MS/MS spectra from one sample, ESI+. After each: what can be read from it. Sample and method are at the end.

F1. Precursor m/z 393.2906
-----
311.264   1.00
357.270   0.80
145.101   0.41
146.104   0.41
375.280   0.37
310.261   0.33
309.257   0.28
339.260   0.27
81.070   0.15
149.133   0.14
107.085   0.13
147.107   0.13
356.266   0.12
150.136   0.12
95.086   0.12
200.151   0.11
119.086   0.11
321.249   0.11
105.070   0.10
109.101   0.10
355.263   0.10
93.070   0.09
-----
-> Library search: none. No confident formula. Neutral losses: H2O to 375.280, 2 H2O to 357.270, 3 H2O to 339.260. Small ions: 149.133 C11H17+, 145.101 C11H13+, 119.086 C9H11+, 109.101 C8H13+, 107.085 C8H11+, 105.070 C8H9+, 95.086 C7H11+, 93.070 C7H9+, 81.070 C6H9+. RT = 5.9 min

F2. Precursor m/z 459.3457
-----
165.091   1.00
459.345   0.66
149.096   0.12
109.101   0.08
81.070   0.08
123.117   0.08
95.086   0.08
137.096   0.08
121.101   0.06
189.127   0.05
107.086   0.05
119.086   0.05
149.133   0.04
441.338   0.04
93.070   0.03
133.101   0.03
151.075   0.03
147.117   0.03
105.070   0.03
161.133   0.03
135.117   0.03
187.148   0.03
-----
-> C29H47O4+; most likely C29H46O4 as [M+H]+. No structure assigned. Likely class: Prenol lipids. RT = 5.8 min.
Structure candidates for C29H46O4 [M+H]+, most likely first: CC(=CCCC(C)CCCC(C)CCCC1(C)CCc2c(C)c(O)c(C)c(C)c2O1)C(=O)O (in silico): 14%; Cc1c(C)c2c(c(C=O)c1O)CCC(C)(C(=O)CCC(C)CCCC(C)CCCC(C)C)O2: 10%; other: 76%
Annotated peaks: m/z 81.070 C6H9+; m/z 95.086 C7H11+; m/z 107.086 C8H11+; m/z 109.101 C8H13+; m/z 119.086 C9H11+; m/z 123.117 C9H15+; m/z 137.096 C9H13O+; m/z 149.096 C10H13O+; m/z 165.091 C10H13O2+; m/z 189.127 C13H17O+; m/z 459.345 C29H47O4+ (precursor)

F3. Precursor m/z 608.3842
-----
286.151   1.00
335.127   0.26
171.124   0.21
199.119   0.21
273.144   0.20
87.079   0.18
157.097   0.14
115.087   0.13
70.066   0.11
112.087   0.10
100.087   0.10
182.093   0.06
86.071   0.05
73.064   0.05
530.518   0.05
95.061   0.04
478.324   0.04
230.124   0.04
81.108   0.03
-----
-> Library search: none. No confident formula. Small ions: 171.124 C7H15N4O+, 157.097 C7H13N2O2+, 115.087 C5H11N2O+, 112.087 C5H10N3+, 100.087 C4H10N3+, 86.071 C3H8N3+, 70.066 C4H8N+. RT = 5.6 min

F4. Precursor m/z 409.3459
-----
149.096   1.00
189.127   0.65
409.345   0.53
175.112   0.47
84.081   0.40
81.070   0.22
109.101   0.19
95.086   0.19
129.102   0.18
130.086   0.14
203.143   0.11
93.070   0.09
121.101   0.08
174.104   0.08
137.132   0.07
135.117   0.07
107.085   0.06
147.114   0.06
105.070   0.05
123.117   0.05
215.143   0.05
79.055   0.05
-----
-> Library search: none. No confident formula. Small ions: 149.096 C10H13O+, 137.132 C10H17+, 130.086 C6H12NO2+, 129.102 C6H13N2O+, 123.117 C9H15+, 109.101 C8H13+, 107.085 C8H11+, 105.070 C8H9+, 95.086 C7H11+, 93.070 C7H9+, 84.081 C5H10N+, 81.070 C6H9+. RT = 5.7 min

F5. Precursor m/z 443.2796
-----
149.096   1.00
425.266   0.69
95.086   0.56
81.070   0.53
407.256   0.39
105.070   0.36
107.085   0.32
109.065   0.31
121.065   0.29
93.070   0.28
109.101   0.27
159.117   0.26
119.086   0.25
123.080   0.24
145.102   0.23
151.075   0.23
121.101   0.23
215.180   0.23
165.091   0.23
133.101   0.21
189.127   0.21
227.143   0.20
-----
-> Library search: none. No confident formula. Small ions: 159.117 C12H15+, 149.096 C10H13O+, 145.102 C11H13+, 133.101 C10H13+, 123.080 C8H11O+, 121.065 C8H9O+, 119.086 C9H11+, 109.101 C8H13+, 109.065 C7H9O+, 107.085 C8H11+, 105.070 C8H9+, 95.086 C7H11+, 93.070 C7H9+, 81.070 C6H9+. RT = 5.7 min

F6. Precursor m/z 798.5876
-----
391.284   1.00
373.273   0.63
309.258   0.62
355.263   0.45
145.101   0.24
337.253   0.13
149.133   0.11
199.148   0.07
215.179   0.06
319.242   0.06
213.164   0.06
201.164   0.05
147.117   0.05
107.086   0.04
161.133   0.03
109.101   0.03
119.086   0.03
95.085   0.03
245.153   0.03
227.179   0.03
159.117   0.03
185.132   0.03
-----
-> Best ion formula, uncertain: C48H80NO8+. Another ion of the same compound would help confirm this. RT = 5.9 min.
Annotated peaks: m/z 107.086 C8H11+; m/z 145.101 C11H13+; m/z 147.117 C11H15+; m/z 149.133 C11H17+; m/z 199.148 C15H19+; m/z 201.164 C15H21+; m/z 213.164 C16H21+; m/z 215.179 C16H23+; m/z 309.258 C23H33+; m/z 319.242 C24H31+; m/z 337.253 C24H33O+; m/z 355.263 C24H35O2+; m/z 373.273 C24H37O3+; m/z 391.284 C24H39O4+

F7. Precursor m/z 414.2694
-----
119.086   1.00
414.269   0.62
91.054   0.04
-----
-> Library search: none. Tentative formulas, best first: C18H40NO9+ 0.72. Assuming C18H40NO9+: peaks explained: 119.086 C9H11+, 91.054 C7H7+. RT = 5.9 min

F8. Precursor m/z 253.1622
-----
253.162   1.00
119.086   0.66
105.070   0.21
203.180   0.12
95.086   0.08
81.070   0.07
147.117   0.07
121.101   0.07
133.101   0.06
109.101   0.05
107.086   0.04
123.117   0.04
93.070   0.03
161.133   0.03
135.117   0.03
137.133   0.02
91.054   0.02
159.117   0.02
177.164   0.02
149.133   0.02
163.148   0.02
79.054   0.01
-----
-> Best ion formula, uncertain: C15H25OS+. RT = 5.7 min.
Annotated peaks: m/z 81.070 C6H9+; m/z 93.070 C7H9+; m/z 95.086 C7H11+; m/z 105.070 C8H9+; m/z 107.086 C8H11+; m/z 109.101 C8H13+; m/z 119.086 C9H11+; m/z 123.117 C9H15+; m/z 133.101 C10H13+; m/z 147.117 C11H15+; m/z 161.133 C12H17+ (C3H8OS lost); m/z 203.180 C15H23+ (H2OS lost); m/z 253.162 C15H25OS+ (precursor)

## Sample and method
The study covers: Homo sapiens, Solanum lycopersicum
Instrument: Q Exactive
Sample metadata: extract: 70/30 methanol/water, SPE; material: mixture of extracts; group: mixture percent fecal 1_fecal 2_tomato_serum: 50_50_0_0; method: C18-polar chromatography, positive mode, Q Exactive
Dataset: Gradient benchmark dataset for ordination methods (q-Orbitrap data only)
